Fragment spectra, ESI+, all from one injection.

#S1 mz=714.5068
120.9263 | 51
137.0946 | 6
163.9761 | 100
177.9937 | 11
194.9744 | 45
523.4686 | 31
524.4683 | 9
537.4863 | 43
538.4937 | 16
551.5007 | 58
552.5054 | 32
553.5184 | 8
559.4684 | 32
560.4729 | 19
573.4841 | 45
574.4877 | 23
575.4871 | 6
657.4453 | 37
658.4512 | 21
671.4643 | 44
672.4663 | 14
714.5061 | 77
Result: Ion formula C37H74NNaO8P+; adduct and structure open. Likely class: Glycerophospholipids. Another ion of the same compound would help confirm this. Confidence 0.93. It comes off at 6.5 min.
Annotated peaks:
  m/z 137.0946 C7H14NaO+
  m/z 553.5184 C35H69O4+
  m/z 573.4841 C35H66NaO4+
  m/z 574.4877 C36H64NO4+
  m/z 657.4453 C34H67NaO8P+ loss of C3H7N
  m/z 671.4643 C35H69NaO8P+ loss of C2H5N
  m/z 714.5061 C37H74NNaO8P+ precursor

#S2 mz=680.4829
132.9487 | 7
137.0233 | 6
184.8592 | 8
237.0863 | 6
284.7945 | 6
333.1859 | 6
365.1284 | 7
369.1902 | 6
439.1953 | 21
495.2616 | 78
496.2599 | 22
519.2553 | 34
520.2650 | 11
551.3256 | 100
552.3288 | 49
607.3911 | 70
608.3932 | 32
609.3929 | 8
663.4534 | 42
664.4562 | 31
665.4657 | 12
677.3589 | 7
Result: Ion formula probably C42H67NO4P+. Likely class: Organic phosphoric acids and derivatives. Confidence 0.86. It comes off at 7.6 min.
Annotated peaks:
  m/z 365.1284 C22H22O3P+
  m/z 495.2616 C30H40O4P+
  m/z 496.2599 C29H39NO4P+
  m/z 551.3256 C34H48O4P+
  m/z 607.3911 C38H56O4P+ loss of C4H11N
  m/z 663.4534 C42H64O4P+ loss of NH3

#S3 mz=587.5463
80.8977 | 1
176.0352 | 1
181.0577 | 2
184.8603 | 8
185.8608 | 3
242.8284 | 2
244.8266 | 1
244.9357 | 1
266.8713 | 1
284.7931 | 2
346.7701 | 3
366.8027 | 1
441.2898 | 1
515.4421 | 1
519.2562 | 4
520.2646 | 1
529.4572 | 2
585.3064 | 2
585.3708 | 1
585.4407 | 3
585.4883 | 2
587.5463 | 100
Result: Reads as inorganic or metal-containing ion. This scan alone may not settle the call. Confidence 0.78. It comes off at 7.0 min.

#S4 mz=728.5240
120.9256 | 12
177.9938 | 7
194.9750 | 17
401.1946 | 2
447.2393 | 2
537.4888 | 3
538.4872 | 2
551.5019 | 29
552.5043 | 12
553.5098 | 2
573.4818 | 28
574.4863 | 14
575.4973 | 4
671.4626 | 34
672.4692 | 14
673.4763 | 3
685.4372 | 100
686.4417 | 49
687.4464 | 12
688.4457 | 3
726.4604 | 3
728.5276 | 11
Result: Ion formula C38H76NNaO8P+; adduct and structure open. Another ion of the same compound would help confirm this. Some main peaks are unassigned, so the spectrum may be mixed. It comes off at 7.0 min.

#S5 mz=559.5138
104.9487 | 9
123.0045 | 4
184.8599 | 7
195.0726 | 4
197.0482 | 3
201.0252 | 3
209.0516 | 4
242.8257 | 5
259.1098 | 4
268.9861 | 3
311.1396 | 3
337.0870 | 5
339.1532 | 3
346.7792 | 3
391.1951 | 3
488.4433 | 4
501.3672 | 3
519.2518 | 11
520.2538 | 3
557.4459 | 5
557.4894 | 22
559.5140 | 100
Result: Reads as inorganic or metal-containing ion. This scan alone may not settle the call. Confidence 0.75. It comes off at 7.5 min.

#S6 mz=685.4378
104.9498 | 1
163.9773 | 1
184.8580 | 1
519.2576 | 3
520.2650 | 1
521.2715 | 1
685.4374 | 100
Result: Ion formula probably C42H63NaO4P+. Another ion of the same compound would help confirm this. It comes off at 7.2 min.

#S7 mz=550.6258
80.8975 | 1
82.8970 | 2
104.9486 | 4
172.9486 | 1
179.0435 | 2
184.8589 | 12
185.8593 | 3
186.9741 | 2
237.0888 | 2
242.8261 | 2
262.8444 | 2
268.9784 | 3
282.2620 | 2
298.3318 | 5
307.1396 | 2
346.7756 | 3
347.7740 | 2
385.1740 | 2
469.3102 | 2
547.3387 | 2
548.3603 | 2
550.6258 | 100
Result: Reads as inorganic or metal-containing ion. This scan alone may not settle the call. Confidence 0.77. It comes off at 7.2 min.

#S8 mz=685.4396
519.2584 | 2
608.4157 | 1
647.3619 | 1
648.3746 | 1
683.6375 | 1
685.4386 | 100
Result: Ion formula probably C42H63NaO4P+. Another ion of the same compound would help confirm this. It comes off at 7.9 min.

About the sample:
Organism: Pseudomonas fluorescens
MS platform: impact HD
Setting: growth temperature 28 C
Medium: DSMZ medium 514
Strain: DSM 106121
Extract: water
Project: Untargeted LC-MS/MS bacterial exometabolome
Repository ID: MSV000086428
